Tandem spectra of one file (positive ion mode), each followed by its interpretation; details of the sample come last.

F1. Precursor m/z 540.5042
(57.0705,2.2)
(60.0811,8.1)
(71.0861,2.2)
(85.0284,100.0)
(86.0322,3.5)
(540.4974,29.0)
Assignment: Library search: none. Formula: undetermined. By mass alone: 85.0284 C4H5O2+, 60.0811 C3H10N+. Often a marker: 85.0284 (the acylcarnitine marker); isomers are possible. tR 360 s.

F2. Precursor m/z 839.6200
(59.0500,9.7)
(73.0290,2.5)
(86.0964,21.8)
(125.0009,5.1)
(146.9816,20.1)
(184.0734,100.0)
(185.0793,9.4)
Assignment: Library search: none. Formula: undetermined. By mass alone: 86.0964 C5H12N+, 59.0500 C3H7O+. tR 389 s.

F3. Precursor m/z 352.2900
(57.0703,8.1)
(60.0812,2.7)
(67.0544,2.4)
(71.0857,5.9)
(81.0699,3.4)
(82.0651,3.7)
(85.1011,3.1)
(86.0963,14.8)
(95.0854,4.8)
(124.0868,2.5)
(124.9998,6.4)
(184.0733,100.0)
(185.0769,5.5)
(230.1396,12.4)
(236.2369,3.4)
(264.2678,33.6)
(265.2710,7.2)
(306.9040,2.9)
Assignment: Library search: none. Formula: undetermined. By mass alone: 86.0963 C5H12N+, 71.0857 C5H11+, 57.0703 C4H9+. tR 462 s.

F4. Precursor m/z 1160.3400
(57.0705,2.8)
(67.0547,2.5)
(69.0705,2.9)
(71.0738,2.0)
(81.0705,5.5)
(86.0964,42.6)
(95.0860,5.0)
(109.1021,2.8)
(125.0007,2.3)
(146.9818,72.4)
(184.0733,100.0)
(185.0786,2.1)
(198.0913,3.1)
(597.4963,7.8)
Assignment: Reads as siloxane background ion. A better scan would help confirm this. Estimated probability 0.93. tR 354 s.

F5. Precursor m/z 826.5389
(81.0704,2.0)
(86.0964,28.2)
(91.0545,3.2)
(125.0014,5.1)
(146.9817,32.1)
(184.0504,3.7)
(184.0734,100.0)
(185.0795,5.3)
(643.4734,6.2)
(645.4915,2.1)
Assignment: Best ion formula, uncertain: C46H78NNaO8P+. Another ion of the same compound would help confirm this. Estimated probability 0.69. tR 352 s.
Peak assignments: 86.0964 C5H12N+; 146.9817 C2H5NaO4P+

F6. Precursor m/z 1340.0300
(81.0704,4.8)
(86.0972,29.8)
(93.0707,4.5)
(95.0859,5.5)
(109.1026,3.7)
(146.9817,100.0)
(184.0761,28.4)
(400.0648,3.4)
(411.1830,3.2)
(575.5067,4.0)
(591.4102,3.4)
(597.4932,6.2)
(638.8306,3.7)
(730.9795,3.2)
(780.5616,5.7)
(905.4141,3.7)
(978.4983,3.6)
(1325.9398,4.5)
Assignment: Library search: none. Formula: undetermined. By mass alone: 95.0859 C7H11+, 86.0972 C5H12N+. tR 366 s.

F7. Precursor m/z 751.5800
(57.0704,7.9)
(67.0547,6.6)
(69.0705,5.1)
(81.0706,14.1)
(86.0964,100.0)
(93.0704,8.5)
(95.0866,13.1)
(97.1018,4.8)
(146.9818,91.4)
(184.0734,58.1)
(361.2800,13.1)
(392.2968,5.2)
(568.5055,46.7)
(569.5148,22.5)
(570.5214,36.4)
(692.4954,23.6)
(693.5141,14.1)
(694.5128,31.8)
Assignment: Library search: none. Formula: undetermined. By mass alone: 95.0866 C7H11+, 93.0704 C7H9+, 86.0964 C5H12N+, 81.0706 C6H9+, 69.0705 C5H9+, 67.0547 C5H7+, 57.0704 C4H9+. tR 352 s.

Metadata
Organism: Homo sapiens
Acquired on: Q Exactive
Study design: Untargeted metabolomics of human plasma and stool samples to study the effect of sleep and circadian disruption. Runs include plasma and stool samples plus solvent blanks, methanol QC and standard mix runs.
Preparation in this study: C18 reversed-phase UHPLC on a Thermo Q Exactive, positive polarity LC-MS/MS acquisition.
Method: C18 RP-UHPLC, positive mode, Q Exactive
Material: blood plasma
Data set: ONR HumanStudy
